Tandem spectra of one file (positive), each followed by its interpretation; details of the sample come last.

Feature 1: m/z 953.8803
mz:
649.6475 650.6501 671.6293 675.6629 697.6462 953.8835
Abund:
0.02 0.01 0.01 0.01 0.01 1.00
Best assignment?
Ion formula probably C61H118NaO5+. Estimated probability 0.50. Retention 74.7 min.
Peak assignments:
- 649.6475 C43H85O3+
- 697.6462 C45H86NaO3+
- 953.8835 C61H118NaO5+ precursor

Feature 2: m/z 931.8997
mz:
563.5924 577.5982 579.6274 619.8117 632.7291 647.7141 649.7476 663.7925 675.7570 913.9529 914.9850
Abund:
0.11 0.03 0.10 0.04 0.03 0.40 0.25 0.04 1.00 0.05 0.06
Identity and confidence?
Ion formula probably C61H119O5+. This scan alone may not settle the call. Retention 74.8 min.

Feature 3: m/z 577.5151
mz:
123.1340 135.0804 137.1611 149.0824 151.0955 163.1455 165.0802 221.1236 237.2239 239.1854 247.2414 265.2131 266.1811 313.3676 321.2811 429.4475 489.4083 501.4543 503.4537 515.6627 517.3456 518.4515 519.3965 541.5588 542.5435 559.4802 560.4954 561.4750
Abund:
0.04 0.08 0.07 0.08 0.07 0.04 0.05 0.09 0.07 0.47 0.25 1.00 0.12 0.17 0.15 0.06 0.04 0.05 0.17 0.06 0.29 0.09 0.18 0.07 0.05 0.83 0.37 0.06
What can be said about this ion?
Ion formula probably C37H69O4+. This scan alone may not settle the call. Retention 74.9 min.

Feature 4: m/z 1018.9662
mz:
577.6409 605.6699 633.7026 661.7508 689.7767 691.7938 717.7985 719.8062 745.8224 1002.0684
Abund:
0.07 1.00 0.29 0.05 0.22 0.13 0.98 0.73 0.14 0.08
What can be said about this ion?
Composition C65H128NO6+; not identified further. This scan alone may not settle the call. Retention 74.9 min.

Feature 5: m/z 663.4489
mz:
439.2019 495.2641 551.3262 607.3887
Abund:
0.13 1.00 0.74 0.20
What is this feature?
Tentatively Tris(2,4-di-tert-butylphenyl)phosphate, CC(C)(C)c1ccc(OP(=O)(Oc2ccc(C(C)(C)C)cc2C(C)(C)C)Oc2ccc(C(C)(C)C)cc2C(C)(C)C)c(C(C)(C)C)c1 (C42H63O4P, [M+H]+). Estimated probability 0.54. Retention 75.0 min.
Peak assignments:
- 439.2019 C26H32O4P+
- 495.2641 C30H40O4P+ loss of C12H24
- 551.3262 C34H48O4P+ loss of C8H16
- 607.3887 C38H56O4P+ loss of C4H8
Chance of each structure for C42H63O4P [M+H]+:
- Tris(2,4-di-tert-butylphenyl)phosphate, CC(C)(C)c1ccc(OP(=O)(Oc2ccc(C(C)(C)C)cc2C(C)(C)C)Oc2ccc(C(C)(C)C)cc2C(C)(C)C)c(C(C)(C)C)c1: 54%
- tris(3,5-ditert-butylphenyl) phosphate, CC(C)(C)c1cc(OP(=O)(Oc2cc(C(C)(C)C)cc(C(C)(C)C)c2)Oc2cc(C(C)(C)C)cc(C(C)(C)C)c2)cc(C(C)(C)C)c1: 4%
- other: 42%

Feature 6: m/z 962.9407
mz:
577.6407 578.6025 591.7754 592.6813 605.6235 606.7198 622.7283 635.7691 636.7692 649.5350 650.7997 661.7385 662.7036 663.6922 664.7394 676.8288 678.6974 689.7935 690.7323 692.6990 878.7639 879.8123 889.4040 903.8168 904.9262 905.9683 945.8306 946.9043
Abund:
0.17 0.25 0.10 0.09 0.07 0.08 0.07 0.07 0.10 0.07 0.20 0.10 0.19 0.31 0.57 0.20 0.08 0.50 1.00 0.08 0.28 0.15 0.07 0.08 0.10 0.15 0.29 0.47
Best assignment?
Ion formula probably C62H124NO5+. This scan alone may not settle the call. Retention 75.1 min.

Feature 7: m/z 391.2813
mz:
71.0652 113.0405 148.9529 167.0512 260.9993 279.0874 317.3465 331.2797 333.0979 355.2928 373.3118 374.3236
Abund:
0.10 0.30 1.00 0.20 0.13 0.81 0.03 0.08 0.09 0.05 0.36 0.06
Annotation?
Ion formula probably C24H39O4+. This scan alone may not settle the call. Some main peaks are unassigned, so the spectrum may be mixed. Retention 75.1 min.

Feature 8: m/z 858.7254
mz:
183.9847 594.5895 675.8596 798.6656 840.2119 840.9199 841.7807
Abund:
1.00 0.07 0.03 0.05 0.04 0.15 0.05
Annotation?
Ion formula probably C50H101NO7P+. This scan alone may not settle the call. Some main peaks are unassigned, so the spectrum may be mixed. Retention 75.1 min.

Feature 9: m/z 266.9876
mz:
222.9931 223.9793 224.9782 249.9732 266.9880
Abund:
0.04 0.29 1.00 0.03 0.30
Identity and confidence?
Reads as inorganic or metal-containing ion. Estimated probability 0.80. Retention 75.1 min.

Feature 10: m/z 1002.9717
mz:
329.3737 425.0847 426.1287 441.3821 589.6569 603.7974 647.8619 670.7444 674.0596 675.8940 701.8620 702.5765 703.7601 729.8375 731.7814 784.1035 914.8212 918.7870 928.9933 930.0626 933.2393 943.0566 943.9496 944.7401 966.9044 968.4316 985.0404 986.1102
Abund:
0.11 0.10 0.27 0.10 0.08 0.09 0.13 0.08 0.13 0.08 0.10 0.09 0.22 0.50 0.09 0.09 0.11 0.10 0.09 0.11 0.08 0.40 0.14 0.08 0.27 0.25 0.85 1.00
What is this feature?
Ion formula probably C65H128NO5+. This scan alone may not settle the call. Retention 75.2 min.

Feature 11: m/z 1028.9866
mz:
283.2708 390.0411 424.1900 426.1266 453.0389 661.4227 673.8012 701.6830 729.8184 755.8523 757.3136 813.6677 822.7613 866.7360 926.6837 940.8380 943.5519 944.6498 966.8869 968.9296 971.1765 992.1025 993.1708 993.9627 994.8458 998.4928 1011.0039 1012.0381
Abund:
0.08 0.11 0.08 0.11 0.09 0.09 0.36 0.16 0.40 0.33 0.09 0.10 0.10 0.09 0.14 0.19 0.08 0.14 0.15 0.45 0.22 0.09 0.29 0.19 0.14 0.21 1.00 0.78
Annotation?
Ion formula probably C67H130NO5+. Retention 75.2 min.

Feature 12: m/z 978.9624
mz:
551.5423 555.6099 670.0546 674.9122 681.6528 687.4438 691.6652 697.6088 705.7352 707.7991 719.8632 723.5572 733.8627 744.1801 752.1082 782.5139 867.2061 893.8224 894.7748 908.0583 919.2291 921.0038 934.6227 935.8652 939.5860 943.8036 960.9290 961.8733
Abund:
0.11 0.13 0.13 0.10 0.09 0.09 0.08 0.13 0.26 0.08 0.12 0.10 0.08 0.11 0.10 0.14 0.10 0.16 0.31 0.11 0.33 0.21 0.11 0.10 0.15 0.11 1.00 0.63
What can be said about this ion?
Ion formula probably C63H126NO5+. What was isolated is the M+2 isotope of that ion. Retention 75.3 min.

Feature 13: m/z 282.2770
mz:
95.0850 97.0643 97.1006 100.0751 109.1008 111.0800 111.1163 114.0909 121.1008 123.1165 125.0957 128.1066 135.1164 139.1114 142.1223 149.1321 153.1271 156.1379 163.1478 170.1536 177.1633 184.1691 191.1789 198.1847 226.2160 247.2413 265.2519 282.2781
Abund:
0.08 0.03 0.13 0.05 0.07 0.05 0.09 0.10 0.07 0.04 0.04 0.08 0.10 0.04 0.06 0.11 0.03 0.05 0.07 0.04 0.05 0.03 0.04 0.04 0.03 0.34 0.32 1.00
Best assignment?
A weak lead: FA 18:1 amide, C18H35NO, [M+H]+. Estimated probability 0.61. Retention 75.5 min.
Peak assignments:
- 95.0850 C7H11+ loss of C11H25NO
- 97.0643 C6H9O+ loss of C12H27N
- 97.1006 C7H13+ loss of C11H23NO
- 100.0751 C5H10NO+ loss of C13H26
- 109.1008 C8H13+ loss of C10H23NO
- 111.0800 C7H11O+ loss of C11H25N
- 111.1163 C8H15+ loss of C10H21NO
- 114.0909 C6H12NO+ loss of C12H24
- 121.1008 C9H13+ loss of C9H23NO
- 123.1165 C9H15+ loss of C9H21NO
- 125.0957 C8H13O+ loss of C10H23N
- 128.1066 C7H14NO+ loss of C11H22
- 135.1164 C10H15+ loss of C8H21NO
- 139.1114 C9H15O+ loss of C9H21N
- 142.1223 C8H16NO+ loss of C10H20
- 149.1321 C11H17+ loss of C7H19NO
- 153.1271 C10H17O+ loss of C8H19N
- 156.1379 C9H18NO+ loss of C9H18
- 170.1536 C10H20NO+ loss of C8H16
- 184.1691 C11H22NO+ loss of C7H14
- 198.1847 C12H24NO+ loss of C6H12
- 226.2160 C14H28NO+ loss of C4H8
- 247.2413 C18H31+ loss of H2O + NH3
- 265.2519 C18H33O+ loss of NH3
- 282.2781 C18H36NO+ precursor

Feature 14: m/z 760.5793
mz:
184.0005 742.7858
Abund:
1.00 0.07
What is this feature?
Probably PC 34:1, C42H82NO8P, as [M+H]+. Estimated probability 0.78. Retention 75.5 min.
Peak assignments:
- 184.0005 C3H7NO6P+

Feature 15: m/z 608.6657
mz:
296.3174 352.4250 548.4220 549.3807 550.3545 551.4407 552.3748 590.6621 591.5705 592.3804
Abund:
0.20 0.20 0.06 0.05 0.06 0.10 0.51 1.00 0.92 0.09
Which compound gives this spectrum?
Reads as inorganic or metal-containing ion. Estimated probability 0.80. Retention 75.6 min.

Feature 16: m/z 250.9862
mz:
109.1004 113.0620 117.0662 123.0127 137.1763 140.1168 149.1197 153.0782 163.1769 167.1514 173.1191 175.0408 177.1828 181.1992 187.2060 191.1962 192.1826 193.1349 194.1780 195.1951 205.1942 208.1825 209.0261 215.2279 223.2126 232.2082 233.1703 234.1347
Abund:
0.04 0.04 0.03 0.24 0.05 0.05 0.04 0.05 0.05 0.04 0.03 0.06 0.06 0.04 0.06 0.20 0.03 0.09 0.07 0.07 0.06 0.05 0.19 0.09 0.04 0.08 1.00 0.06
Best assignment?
Reads as inorganic or metal-containing ion. This scan alone may not settle the call. Estimated probability 0.78. Retention 75.7 min.

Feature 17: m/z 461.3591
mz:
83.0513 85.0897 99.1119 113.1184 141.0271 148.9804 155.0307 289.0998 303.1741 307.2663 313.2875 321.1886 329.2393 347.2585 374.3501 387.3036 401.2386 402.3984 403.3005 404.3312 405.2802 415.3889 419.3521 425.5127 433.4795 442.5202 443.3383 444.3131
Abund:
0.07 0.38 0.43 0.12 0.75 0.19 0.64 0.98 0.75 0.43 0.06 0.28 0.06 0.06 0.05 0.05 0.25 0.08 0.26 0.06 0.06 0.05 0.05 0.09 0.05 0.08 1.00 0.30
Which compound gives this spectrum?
Ion formula probably C29H49O4+. This scan alone may not settle the call. Some main peaks are unassigned, so the spectrum may be mixed. Retention 75.7 min.

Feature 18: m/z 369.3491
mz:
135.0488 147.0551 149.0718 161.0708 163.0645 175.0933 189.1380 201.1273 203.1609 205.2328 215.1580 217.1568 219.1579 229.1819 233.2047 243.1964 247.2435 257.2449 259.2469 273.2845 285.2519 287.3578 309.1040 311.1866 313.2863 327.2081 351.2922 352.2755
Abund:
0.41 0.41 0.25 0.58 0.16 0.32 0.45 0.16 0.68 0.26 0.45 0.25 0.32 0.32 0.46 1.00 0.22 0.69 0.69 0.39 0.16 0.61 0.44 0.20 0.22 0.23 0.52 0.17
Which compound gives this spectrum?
Composition C27H45+; not identified further. This scan alone may not settle the call. Some main peaks are unassigned, so the spectrum may be mixed. Retention 75.8 min.

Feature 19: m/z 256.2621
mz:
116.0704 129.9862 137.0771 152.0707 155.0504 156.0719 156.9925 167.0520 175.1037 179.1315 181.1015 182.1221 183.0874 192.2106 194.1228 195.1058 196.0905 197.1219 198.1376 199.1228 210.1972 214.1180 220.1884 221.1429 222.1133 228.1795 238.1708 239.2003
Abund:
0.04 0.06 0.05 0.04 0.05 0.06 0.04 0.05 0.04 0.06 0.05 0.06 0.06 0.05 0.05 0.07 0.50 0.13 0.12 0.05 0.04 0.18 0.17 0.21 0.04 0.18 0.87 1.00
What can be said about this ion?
Ion formula probably C16H34NO+. This scan alone may not settle the call. Some main peaks are unassigned, so the spectrum may be mixed. Retention 75.9 min.

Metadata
Sample origin: Homo sapiens
Mass spectrometer: LTQ Orbitrap Velos
Study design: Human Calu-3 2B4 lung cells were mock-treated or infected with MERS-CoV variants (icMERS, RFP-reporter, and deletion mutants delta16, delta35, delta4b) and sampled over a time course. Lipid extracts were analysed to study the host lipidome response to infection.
This injection: method: lipidomics, positive mode; material: Calu-3 2B4 cells; time: 24 hours; treatment: mock infection
Project: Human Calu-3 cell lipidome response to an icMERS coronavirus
